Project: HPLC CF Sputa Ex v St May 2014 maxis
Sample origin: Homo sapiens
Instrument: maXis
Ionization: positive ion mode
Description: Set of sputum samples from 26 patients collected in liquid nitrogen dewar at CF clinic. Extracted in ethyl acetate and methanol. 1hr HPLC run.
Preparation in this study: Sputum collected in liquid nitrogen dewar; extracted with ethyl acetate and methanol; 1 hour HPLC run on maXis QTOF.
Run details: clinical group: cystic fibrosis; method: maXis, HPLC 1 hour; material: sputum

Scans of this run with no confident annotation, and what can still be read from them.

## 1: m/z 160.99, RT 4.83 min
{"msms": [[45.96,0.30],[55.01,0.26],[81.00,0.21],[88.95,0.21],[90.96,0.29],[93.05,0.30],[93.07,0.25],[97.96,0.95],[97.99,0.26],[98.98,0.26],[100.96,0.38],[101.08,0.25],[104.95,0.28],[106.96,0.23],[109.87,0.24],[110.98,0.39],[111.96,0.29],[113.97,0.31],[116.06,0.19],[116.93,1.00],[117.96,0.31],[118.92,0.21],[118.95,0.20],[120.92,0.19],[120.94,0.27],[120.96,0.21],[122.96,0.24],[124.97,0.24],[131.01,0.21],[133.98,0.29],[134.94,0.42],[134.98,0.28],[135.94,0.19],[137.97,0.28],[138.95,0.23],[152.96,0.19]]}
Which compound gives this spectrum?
Reads as inorganic or metal-containing ion.

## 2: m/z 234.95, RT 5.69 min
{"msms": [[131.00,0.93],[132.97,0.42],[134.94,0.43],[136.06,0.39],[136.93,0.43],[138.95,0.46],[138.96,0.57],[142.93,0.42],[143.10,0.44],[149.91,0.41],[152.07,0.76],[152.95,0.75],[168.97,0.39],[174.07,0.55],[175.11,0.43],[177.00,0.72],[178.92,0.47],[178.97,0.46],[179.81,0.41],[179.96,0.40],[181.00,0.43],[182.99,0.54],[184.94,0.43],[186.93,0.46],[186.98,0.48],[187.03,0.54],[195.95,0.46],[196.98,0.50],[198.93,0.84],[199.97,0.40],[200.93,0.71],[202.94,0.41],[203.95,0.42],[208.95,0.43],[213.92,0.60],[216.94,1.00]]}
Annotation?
Reads as inorganic or metal-containing ion.

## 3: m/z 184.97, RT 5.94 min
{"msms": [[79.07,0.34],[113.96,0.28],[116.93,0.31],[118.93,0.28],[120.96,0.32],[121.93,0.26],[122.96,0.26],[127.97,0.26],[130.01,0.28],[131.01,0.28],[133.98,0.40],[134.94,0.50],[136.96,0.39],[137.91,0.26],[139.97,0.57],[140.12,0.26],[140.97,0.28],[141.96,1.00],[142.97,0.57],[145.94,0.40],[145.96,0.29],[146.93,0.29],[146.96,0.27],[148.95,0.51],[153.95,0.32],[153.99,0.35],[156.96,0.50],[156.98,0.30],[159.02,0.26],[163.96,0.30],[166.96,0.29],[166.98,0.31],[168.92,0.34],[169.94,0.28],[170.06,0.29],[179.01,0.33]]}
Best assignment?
Reads as inorganic or metal-containing ion.

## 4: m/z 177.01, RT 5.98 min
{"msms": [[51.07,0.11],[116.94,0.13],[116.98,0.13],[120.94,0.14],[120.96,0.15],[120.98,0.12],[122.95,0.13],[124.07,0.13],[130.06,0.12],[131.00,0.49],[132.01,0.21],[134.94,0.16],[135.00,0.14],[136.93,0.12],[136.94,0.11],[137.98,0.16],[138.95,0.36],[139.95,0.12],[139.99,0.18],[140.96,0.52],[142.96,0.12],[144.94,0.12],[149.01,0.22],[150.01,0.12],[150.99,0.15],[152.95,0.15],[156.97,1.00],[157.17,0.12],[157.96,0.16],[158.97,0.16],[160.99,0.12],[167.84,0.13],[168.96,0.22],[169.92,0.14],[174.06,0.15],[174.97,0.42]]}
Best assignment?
Reads as inorganic or metal-containing ion.

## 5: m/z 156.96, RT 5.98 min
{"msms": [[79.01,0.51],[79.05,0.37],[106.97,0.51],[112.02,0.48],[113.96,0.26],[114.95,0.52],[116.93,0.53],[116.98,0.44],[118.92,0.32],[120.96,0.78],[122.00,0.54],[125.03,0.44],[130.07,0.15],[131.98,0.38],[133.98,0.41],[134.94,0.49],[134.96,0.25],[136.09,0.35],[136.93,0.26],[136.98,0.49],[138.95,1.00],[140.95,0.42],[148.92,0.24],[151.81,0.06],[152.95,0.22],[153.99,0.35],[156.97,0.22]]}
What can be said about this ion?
Reads as inorganic or metal-containing ion.

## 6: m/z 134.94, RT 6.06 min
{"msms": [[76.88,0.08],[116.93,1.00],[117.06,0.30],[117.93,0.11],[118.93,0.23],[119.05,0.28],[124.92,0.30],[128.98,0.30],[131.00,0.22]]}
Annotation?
Reads as inorganic or metal-containing ion.

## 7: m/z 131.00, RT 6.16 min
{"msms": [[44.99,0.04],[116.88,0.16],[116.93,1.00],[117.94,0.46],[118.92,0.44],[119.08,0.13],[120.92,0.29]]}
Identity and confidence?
Reads as inorganic or metal-containing ion.

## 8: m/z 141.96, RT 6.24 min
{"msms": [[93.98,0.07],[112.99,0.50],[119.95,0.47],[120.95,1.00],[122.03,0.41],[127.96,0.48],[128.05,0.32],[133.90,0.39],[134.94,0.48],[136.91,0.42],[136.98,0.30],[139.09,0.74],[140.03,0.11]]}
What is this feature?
Reads as inorganic or metal-containing ion.

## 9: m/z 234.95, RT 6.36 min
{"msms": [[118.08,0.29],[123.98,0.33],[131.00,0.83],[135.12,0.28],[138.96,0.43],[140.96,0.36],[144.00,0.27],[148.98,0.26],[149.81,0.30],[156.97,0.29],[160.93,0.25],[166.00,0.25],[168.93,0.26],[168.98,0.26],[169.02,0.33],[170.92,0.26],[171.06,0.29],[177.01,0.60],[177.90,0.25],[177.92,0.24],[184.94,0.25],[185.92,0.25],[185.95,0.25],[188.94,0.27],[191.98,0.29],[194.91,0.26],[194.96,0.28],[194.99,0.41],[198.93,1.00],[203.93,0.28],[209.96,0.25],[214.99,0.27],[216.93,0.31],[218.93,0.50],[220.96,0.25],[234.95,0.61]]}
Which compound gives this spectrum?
Reads as inorganic or metal-containing ion.

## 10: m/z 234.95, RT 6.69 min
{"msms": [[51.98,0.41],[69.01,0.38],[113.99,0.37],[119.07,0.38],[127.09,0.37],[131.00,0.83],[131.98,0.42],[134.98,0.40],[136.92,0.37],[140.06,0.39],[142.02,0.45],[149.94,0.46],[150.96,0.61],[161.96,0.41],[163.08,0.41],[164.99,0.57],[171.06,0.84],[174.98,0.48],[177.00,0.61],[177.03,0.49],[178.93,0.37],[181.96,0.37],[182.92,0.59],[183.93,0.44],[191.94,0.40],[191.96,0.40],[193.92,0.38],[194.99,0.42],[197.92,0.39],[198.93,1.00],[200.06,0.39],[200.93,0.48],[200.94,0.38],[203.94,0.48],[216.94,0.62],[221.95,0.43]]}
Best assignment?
Reads as inorganic or metal-containing ion.

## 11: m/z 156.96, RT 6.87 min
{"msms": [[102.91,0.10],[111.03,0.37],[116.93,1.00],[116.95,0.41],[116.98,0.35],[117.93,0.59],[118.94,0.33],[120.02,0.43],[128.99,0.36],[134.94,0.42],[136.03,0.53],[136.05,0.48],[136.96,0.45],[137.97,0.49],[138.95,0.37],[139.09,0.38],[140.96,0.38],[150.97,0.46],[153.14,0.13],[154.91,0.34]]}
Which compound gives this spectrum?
Reads as inorganic or metal-containing ion.

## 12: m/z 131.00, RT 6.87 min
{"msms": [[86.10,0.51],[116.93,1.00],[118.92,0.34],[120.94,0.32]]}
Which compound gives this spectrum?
Reads as inorganic or metal-containing ion.

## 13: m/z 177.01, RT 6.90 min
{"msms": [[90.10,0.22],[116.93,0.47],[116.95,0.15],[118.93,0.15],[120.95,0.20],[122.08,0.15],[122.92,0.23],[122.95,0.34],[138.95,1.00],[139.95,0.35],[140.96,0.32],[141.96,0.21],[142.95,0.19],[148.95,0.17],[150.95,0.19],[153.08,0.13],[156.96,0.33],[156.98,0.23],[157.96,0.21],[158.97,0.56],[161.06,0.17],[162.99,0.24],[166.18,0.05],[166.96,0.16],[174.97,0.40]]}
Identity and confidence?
Reads as inorganic or metal-containing ion.

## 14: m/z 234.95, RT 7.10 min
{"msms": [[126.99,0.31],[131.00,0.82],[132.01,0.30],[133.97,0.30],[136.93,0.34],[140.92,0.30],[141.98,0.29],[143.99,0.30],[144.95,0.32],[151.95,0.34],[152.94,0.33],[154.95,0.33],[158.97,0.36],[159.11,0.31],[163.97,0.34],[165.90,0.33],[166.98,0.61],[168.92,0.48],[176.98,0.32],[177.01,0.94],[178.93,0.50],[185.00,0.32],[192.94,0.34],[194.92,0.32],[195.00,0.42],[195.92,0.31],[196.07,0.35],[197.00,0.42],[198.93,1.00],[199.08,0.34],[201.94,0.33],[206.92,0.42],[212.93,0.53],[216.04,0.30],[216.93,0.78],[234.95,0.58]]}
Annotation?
Reads as inorganic or metal-containing ion.

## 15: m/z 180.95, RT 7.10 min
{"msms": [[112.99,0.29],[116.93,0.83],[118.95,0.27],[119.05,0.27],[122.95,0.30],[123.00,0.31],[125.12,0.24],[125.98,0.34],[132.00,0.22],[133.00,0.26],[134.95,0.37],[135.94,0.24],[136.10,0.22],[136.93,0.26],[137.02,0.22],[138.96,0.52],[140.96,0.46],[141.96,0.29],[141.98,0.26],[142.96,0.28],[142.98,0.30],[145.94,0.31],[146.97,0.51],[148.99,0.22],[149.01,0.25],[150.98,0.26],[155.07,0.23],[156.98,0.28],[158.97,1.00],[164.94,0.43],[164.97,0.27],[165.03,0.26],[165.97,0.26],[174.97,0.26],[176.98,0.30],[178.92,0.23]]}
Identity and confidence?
Reads as inorganic or metal-containing ion.

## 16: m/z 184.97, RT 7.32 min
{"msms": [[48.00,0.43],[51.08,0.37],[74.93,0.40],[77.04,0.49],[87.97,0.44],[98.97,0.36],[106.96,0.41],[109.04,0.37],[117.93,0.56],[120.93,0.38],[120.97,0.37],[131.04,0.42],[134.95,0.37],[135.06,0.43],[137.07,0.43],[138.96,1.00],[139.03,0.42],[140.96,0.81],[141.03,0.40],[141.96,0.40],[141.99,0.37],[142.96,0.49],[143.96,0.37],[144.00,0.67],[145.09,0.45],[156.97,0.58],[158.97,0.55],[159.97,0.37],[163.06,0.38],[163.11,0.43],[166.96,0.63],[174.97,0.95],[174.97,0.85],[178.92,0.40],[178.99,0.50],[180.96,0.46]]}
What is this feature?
Reads as inorganic or metal-containing ion.
